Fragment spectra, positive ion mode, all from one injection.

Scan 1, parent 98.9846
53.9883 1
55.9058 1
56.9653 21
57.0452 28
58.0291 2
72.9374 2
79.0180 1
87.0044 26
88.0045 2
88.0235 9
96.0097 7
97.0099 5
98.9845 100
Tentative composition C2H4KO2+. This spectrum alone may not be enough to confirm it. Retention time: 9.0 min.

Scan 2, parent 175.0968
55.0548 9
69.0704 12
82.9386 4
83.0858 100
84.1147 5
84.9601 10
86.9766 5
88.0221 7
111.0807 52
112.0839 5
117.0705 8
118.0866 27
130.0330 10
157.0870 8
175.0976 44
Neutral losses: CH2O2 + H2O to 111.0807. Tentatively Suberic acid, O=C(O)CCCCCCC(=O)O (C8H14O4, [M+H]+). Retention time: 8.6 min.
Chance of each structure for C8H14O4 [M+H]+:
  54% Suberic acid, O=C(O)CCCCCCC(=O)O
  46% not listed

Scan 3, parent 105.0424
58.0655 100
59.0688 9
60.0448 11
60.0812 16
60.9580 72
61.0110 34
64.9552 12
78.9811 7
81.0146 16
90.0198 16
No confident formula. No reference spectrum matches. Retention time: 9.2 min.

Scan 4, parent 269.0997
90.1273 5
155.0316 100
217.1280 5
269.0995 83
Tentative composition C11H18NaO6+. Retention time: 9.1 min.

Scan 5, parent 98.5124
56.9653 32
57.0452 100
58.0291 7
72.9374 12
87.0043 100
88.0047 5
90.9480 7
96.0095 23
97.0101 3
No confident formula. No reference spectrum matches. Retention time: 9.2 min.

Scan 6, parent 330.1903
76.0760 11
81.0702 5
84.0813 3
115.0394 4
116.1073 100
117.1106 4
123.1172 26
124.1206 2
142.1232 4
Candidate ion formulas, none certain: C16H28NO6+, score 0.43. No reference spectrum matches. Retention time: 8.6 min.

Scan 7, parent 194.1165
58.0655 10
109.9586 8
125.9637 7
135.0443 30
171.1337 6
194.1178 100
Neutral losses: C3H9N to 135.0443. No confident formula. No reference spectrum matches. Retention time: 8.5 min.

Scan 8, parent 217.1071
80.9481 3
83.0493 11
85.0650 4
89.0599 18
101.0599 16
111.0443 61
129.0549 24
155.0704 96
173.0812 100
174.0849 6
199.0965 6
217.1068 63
Tentatively Lactone G (AA-DEG), O=C1CCCCC(=O)OCCOCCO1 (C10H16O5, [M+H]+). Retention time: 8.9 min.
Chance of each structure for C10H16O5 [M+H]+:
  62% Lactone G (AA-DEG), O=C1CCCCC(=O)OCCOCCO1
  38% not listed

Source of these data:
Method: positive mode, data-dependent MS2, Q Exactive
Run type: pooled QC
Dataset: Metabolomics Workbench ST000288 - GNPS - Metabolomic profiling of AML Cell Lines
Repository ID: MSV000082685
